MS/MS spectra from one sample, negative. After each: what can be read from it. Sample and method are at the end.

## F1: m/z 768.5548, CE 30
m/z = 255.2338, intensity = 22, annotation = C16H31O2- / m/z = 265.2170, intensity = 84, annotation = C17H29O2- / m/z = 279.2333, intensity = 100, annotation = C18H31O2- / m/z = 281.2500, intensity = 52 / m/z = 293.2493, intensity = 21, annotation = C19H33O2-
m/z = 294.2511, intensity = 11 / m/z = 295.2655, intensity = 41 / m/z = 305.2498, intensity = 35 / m/z = 391.2026, intensity = 13 / m/z = 768.5560, intensity = 35, annotation = precursor
Which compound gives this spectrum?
C43H79NO8P-; most likely C43H80NO8P as [M-H]-. No structure assigned. Class: Glycerophospholipids. This scan alone may not settle the call. Confidence 0.90. Elutes at 12.3 min.
Possible structures for C43H80NO8P [M-H]- (probability): 13% PE-NMe2(18:2(9Z,12Z)/18:1(9Z)), CCCCCC=CCC=CCCCCCCCC(=O)OCC(COP(=O)(O)OCCN(C)C)OC(=O)CCCCCCCC=CCCCCCCCC; 3% PE-NMe2(18:1(9Z)/18:2(9Z,12Z)), CCCCCC=CCC=CCCCCCCCC(=O)OC(COC(=O)CCCCCCCC=CCCCCCCCC)COP(=O)(O)OCCN(C)C; 84% none of these

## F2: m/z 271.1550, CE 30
m/z = 59.0139, intensity = 100, annotation = C2H3O2- / m/z = 87.0084, intensity = 92, annotation = C3H3O3- (C11H20O2 lost) / m/z = 129.0548, intensity = 55, annotation = C6H9O3- (C8H14O2 lost) / m/z = 227.1300, intensity = 80 / m/z = 271.1563, intensity = 82, annotation = precursor
What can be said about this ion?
Ion formula probably C14H23O5-. Confidence 0.90. The spectrum may be mixed. Elutes at 12.3 min.

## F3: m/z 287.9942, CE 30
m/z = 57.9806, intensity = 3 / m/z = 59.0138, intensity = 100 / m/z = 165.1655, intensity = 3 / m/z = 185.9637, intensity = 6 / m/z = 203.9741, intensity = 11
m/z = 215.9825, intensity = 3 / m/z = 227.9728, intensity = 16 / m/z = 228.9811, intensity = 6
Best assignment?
Ranked ion formulas (unconfirmed): C8H8N3O5P2-, score 0.53; C6H11NO8PS-, score 0.18. If right, neutral C8H9N3O5P2, [M-H]-. Assuming C8H8N3O5P2-: fragment formulas: 227.9728 C6H4N3O3P2-, 203.9741 C4H4N3O3P2-, 59.0138 C2H3O2-. Losses from the precursor: C2H4O2 to 227.9728. Elutes at 12.3 min.

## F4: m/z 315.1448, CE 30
m/z = 59.0139, intensity = 100, annotation = C2H3O2- / m/z = 87.0089, intensity = 28, annotation = C3H3O3- / m/z = 126.8608, intensity = 12 / m/z = 171.9525, intensity = 16 / m/z = 315.1435, intensity = 29, annotation = precursor
Annotation?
The ion is C15H23O7-. This scan alone may not settle the call. Confidence 0.93. Elutes at 12.3 min.

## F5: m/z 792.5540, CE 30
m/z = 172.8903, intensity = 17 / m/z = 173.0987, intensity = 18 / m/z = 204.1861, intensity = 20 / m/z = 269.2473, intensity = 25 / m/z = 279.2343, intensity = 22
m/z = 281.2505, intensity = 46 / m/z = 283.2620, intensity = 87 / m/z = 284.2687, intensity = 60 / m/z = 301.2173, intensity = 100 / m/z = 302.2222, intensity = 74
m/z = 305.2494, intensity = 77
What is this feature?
Likely the lipid PE 40:5 (C45H80NO8P, [M-H]-). Elutes at 12.3 min.

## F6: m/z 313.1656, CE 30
m/z = 59.0140, intensity = 100, annotation = C2H3O2- / m/z = 91.0221, intensity = 28 / m/z = 115.9944, intensity = 17 / m/z = 313.1676, intensity = 21, annotation = precursor
What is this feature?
Ion formula probably C16H25O6-. Confidence 0.80. The spectrum may be mixed. Elutes at 12.3 min.

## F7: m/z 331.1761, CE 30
m/z = 59.0138, intensity = 100, annotation = C2H3O2- / m/z = 66.0615, intensity = 9 / m/z = 79.0369, intensity = 9 / m/z = 135.0959, intensity = 9 / m/z = 147.9430, intensity = 9
Best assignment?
The ion is C16H27O7-. This scan alone may not settle the call. Confidence 0.96. The spectrum may be mixed. Elutes at 12.3 min.

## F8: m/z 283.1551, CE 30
m/z = 83.0499, intensity = 58, annotation = C5H7O- / m/z = 101.9379, intensity = 49 / m/z = 239.1651, intensity = 49, annotation = C14H23O3- (CO2 lost) / m/z = 239.1987, intensity = 55 / m/z = 283.1568, intensity = 100, annotation = precursor
What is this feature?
Ion formula probably C15H23O5-. Confidence 0.85. The spectrum may be mixed. Elutes at 12.3 min.

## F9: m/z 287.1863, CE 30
m/z = 50.9554, intensity = 4 / m/z = 59.0139, intensity = 100, annotation = C2H3O2- / m/z = 203.9741, intensity = 10 / m/z = 227.9741, intensity = 14 / m/z = 253.9062, intensity = 4
m/z = 287.1877, intensity = 5, annotation = precursor
Identity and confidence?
Ion formula probably C15H27O5-. This ion alone may not settle the call. Confidence 0.86. The spectrum may be mixed. Elutes at 12.3 min.

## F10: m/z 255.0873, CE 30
m/z = 87.0091, intensity = 100, annotation = C3H3O3- (C9H12O3 lost) / m/z = 150.1352, intensity = 98
What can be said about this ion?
The ion is C12H15O6-. This scan alone may not settle the call. Confidence 0.96. The spectrum may be mixed. Elutes at 12.3 min.

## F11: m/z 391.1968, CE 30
m/z = 51.0603, intensity = 29 / m/z = 59.0139, intensity = 100, annotation = C2H3O2- / m/z = 253.3045, intensity = 32 / m/z = 330.7188, intensity = 29
Which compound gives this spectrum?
Ion formula probably C18H31O9-. Confidence 0.66. Elutes at 12.3 min.

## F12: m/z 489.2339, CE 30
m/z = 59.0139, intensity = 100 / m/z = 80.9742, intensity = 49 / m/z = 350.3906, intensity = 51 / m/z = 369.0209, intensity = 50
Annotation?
Ion formula probably C23H37O11-. This ion alone may not settle the call. Some main peaks are unassigned, so the spectrum may be mixed. The spectrum may be mixed. Elutes at 12.3 min.

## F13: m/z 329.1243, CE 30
m/z = 59.0138, intensity = 100, annotation = C2H3O2- / m/z = 97.0297, intensity = 23, annotation = C5H5O2- / m/z = 99.0455, intensity = 25, annotation = C5H7O2- / m/z = 120.0027, intensity = 22 / m/z = 136.0690, intensity = 25
m/z = 225.0235, intensity = 26 / m/z = 240.8708, intensity = 27
What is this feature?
The ion is C15H21O8-. This scan alone may not settle the call. Confidence 0.96. The spectrum may be mixed. Elutes at 12.3 min.

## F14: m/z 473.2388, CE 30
m/z = 59.0139, intensity = 100, annotation = C2H3O2- / m/z = 87.0090, intensity = 27, annotation = C3H3O3-
Identity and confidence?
Ion formula probably C23H37O10-. This scan alone may not settle the call. Confidence 0.69. The spectrum may be mixed. Elutes at 12.4 min.

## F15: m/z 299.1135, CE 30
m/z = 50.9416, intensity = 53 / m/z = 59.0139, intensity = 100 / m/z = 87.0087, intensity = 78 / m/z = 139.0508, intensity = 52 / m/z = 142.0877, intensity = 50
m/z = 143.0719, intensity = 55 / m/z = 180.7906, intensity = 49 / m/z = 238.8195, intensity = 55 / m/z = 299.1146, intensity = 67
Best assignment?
Ion formula probably C14H19O7-. This scan alone may not settle the call. The spectrum may be mixed. Elutes at 12.4 min.

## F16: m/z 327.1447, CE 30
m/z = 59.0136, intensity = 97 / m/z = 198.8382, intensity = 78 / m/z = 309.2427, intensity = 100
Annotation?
Ion formula probably C16H23O7-. This scan alone may not settle the call. The spectrum may be mixed. Elutes at 12.4 min.

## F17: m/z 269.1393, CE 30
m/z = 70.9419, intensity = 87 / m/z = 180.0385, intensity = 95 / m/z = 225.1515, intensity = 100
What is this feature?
Ion formula probably C14H21O5-. The spectrum may be mixed. Elutes at 12.4 min.

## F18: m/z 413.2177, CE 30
m/z = 59.0137, intensity = 100, annotation = C2H3O2- / m/z = 87.0086, intensity = 48, annotation = C3H3O3- / m/z = 121.1017, intensity = 34, annotation = C9H13- / m/z = 178.9743, intensity = 33 / m/z = 381.8691, intensity = 34
m/z = 410.3340, intensity = 33
What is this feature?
Ion formula probably C21H33O8-. Confidence 0.65. The spectrum may be mixed. Elutes at 12.4 min.

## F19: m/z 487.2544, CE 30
m/z = 59.0139, intensity = 100, annotation = C2H3O2- / m/z = 241.9558, intensity = 25 / m/z = 282.8752, intensity = 25 / m/z = 445.6807, intensity = 25
Annotation?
Ion formula probably C24H39O10-. This scan alone may not settle the call. Confidence 0.88. The spectrum may be mixed. Elutes at 12.4 min.

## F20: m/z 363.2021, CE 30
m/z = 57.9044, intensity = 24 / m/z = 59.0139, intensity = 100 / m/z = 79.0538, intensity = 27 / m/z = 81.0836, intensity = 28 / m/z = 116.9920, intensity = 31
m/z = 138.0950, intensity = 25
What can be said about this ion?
The ion is C17H31O8-. This scan alone may not settle the call. Some main peaks are unassigned, so the spectrum may be mixed. Elutes at 12.4 min.

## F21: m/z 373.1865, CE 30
m/z = 57.0346, intensity = 20, annotation = C3H5O- / m/z = 59.0140, intensity = 100, annotation = C2H3O2- / m/z = 87.0087, intensity = 36, annotation = C3H3O3- / m/z = 140.0176, intensity = 22 / m/z = 153.0852, intensity = 21
Identity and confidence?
Ion formula probably C18H29O8-. Confidence 0.84. Elutes at 12.4 min.

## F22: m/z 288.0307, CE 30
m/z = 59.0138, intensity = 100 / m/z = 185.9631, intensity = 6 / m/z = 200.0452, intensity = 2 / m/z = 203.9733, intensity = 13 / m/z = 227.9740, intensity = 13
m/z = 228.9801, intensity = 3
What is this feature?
Ranked ion formulas (unconfirmed): C11H12Cl2N3O2-, score 0.18. The spectrum may be mixed. Elutes at 12.4 min.

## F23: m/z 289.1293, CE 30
m/z = 59.0138, intensity = 100, annotation = C2H3O2- / m/z = 60.0170, intensity = 12 / m/z = 139.0760, intensity = 10, annotation = C8H11O2- (C5H10O5 lost) / m/z = 289.1302, intensity = 19, annotation = precursor
What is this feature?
Ion formula probably C13H21O7-. Confidence 0.89. The spectrum may be mixed. Elutes at 12.4 min.

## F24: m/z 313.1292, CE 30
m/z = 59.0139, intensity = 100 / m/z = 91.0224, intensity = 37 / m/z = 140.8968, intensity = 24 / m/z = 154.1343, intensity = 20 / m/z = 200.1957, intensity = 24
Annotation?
Ion formula probably C15H21O7-. This scan alone may not settle the call. The spectrum may be mixed. Elutes at 12.4 min.

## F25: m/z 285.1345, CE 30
m/z = 59.0138, intensity = 100, annotation = C2H3O2- / m/z = 59.9446, intensity = 28 / m/z = 87.0087, intensity = 33, annotation = C3H3O3- (C11H18O3 lost) / m/z = 267.1956, intensity = 45 / m/z = 285.1347, intensity = 34, annotation = precursor
What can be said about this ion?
C14H21O6-; most likely C14H22O6 as [M-H]-. No structure assigned. This scan alone may not settle the call. Confidence 0.81. The spectrum may be mixed. Elutes at 12.4 min.

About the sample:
Organism or sample type: Caenorhabditis elegans
Mass spectrometer: Thermo Orbitrap ID-X Tribrid
Study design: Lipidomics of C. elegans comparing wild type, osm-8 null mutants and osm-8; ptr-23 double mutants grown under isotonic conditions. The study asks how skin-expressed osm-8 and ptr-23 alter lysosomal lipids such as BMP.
Genotype: wild type
Material: whole worms (day 1 adults)
Medium: NGM plates with OP50, 51 mM NaCl
Method: negative mode lipidomics, C18
Time: day 1 adult
Data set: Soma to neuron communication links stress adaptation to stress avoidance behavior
